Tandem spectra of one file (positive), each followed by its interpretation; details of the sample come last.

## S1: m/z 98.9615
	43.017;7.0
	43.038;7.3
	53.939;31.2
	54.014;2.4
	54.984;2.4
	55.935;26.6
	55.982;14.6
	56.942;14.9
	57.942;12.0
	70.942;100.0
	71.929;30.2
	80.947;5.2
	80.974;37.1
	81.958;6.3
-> Likely inorganic or metal-containing ion.

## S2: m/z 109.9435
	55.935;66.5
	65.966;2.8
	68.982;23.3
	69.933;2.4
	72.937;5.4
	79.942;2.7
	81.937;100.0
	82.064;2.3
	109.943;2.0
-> Likely inorganic or metal-containing ion.

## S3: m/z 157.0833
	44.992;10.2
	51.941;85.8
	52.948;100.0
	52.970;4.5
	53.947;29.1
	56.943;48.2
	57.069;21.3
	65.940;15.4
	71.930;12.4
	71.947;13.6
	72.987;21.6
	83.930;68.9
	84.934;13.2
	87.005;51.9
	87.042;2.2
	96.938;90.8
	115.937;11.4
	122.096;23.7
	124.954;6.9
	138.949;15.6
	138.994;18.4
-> Likely inorganic or metal-containing ion.

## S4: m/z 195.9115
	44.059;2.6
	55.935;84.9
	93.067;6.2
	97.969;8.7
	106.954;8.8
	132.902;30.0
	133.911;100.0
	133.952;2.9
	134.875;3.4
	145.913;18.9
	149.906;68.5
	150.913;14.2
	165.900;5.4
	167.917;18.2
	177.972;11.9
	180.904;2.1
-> Likely inorganic or metal-containing ion.

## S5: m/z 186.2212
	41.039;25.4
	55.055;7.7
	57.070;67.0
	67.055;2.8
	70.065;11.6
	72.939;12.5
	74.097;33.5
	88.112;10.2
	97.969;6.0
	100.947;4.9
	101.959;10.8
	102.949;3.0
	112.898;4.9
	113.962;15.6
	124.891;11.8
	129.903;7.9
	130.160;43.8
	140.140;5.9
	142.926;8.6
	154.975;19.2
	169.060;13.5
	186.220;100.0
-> Ion formula C12H28N+; adduct and structure open.

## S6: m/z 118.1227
	42.034;5.0 (C2H4N+ loss of C4H12O)
	44.050;50.4 (C2H6N+ loss of C4H10O)
	44.992;3.3
	45.034;18.0 (C2H5O+ loss of C4H11N)
	46.066;5.2 (C2H8N+ loss of C4H8O)
	53.939;3.4
	55.935;10.3
	58.066;100.0 (C3H8N+ loss of C3H8O)
	59.073;78.4
	62.983;4.3
	67.935;14.8
	68.938;4.4
	71.929;33.1
	72.081;28.6 (C4H10N+ loss of C2H6O)
	72.937;57.3
	73.938;5.0
	74.096;8.8 (C4H12N+ loss of C2H4O)
	83.929;3.0
	85.939;3.7
	89.936;5.9
	100.112;38.5 (C6H14N+ loss of H2O)
	118.122;14.0 (precursor)
-> Likely N,N-Diethylethanolamine, CCN(CC)CCO (C6H15NO, [M+H]+). Class: Organonitrogen compounds.
Chance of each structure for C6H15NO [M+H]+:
  N,N-Diethylethanolamine, CCN(CC)CCO, p=84%
  other, p=16%

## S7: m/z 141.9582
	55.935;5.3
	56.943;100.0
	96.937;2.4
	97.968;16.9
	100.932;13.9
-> Likely inorganic or metal-containing ion.

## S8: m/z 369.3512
	57.069;10.2 (C4H9+)
	69.070;38.0 (C5H9+)
	71.086;10.2 (C5H11+)
	81.069;22.8 (C6H9+)
	83.086;16.4 (C6H11+)
	95.085;30.7 (C7H11+)
	97.101;39.0 (C7H13+)
	107.083;27.9
	109.101;39.2 (C8H13+)
	111.115;10.0
	121.099;12.1
	123.116;29.5 (C9H15+)
	133.099;16.8
	135.115;43.1
	147.117;50.4 (C11H15+)
	151.148;15.4 (C11H19+)
	161.131;22.5
	175.148;24.7 (C13H19+)
	189.162;11.2
	193.195;14.3 (C14H25+)
	215.176;22.6
	369.351;100.0 (precursor)
-> [M+H-2H2O]+ of C27H48O2; a weak lead is 5-beta-cholestan-3-beta,6-beta-diol, CC(C)CCCC(C)C1CCC2C3CC(O)C4CC(O)CCC4(C)C3CCC12C or something close to it. Class: Steroids and steroid derivatives.

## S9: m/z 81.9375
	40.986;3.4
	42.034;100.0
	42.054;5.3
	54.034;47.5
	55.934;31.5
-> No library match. No formula scored well.

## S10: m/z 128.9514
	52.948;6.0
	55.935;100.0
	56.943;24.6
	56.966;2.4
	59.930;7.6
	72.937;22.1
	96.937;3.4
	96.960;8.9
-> Likely inorganic or metal-containing ion.

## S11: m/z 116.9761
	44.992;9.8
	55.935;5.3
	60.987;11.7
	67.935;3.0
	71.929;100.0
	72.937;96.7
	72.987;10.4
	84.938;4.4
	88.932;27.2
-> Likely inorganic or metal-containing ion.

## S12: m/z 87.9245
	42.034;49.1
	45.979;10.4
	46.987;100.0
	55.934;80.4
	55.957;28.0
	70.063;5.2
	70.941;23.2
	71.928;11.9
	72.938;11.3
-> Likely inorganic or metal-containing ion.

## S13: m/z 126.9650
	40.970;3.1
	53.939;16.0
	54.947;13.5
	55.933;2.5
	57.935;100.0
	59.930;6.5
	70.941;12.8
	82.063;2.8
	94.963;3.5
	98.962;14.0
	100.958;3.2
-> Likely inorganic or metal-containing ion.

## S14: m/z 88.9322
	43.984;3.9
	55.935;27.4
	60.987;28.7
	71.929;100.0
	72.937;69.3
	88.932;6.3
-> Likely inorganic or metal-containing ion.

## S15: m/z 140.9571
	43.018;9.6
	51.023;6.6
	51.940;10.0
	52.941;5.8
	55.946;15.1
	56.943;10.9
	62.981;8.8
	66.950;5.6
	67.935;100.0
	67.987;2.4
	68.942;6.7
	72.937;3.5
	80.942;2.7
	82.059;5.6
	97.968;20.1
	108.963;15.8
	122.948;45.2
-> Likely inorganic or metal-containing ion.

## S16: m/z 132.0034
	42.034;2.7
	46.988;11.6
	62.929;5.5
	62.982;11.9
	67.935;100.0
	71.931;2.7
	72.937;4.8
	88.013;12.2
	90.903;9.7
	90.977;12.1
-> Likely inorganic or metal-containing ion.

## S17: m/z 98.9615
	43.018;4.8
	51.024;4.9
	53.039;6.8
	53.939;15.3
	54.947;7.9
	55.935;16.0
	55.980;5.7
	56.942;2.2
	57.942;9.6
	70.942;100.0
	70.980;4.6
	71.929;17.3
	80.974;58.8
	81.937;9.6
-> Likely inorganic or metal-containing ion.

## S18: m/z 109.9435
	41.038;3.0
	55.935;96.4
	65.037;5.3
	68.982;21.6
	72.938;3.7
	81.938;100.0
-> Likely inorganic or metal-containing ion.

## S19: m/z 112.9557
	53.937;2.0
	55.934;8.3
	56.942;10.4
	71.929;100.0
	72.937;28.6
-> Likely inorganic or metal-containing ion.

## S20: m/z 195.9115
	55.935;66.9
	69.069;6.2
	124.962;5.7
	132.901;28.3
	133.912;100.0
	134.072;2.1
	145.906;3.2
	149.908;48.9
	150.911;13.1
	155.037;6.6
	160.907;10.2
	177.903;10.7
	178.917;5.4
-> Likely inorganic or metal-containing ion.

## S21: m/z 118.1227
	44.050;50.4 (C2H6N+ loss of C4H10O)
	45.034;9.0 (C2H5O+ loss of C4H11N)
	55.935;11.5
	58.065;100.0 (C3H8N+ loss of C3H8O)
	59.073;93.6
	59.930;3.5
	61.929;2.7
	62.982;2.1
	67.936;4.9
	68.943;3.2
	71.929;23.3
	72.081;40.0 (C4H10N+ loss of C2H6O)
	72.937;54.4
	73.939;5.3
	73.989;2.3
	74.096;6.1 (C4H12N+ loss of C2H4O)
	76.934;3.1
	89.939;12.5
	100.112;31.5 (C6H14N+ loss of H2O)
	118.122;20.8 (precursor)
-> Likely N,N-Diethylethanolamine, CCN(CC)CCO (C6H15NO, [M+H]+). Class: Organonitrogen compounds.
Chance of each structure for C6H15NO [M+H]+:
  N,N-Diethylethanolamine, CCN(CC)CCO, p=84%
  other, p=16%

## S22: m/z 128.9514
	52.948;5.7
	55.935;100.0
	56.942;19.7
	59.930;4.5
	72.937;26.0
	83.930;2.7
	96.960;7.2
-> Likely inorganic or metal-containing ion.

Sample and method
Organism or sample type: Homo sapiens
Mass spectrometer: 6545 Q-TOF LC/MS
Project: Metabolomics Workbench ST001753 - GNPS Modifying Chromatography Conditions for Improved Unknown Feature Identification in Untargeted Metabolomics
Keywords: GNPS
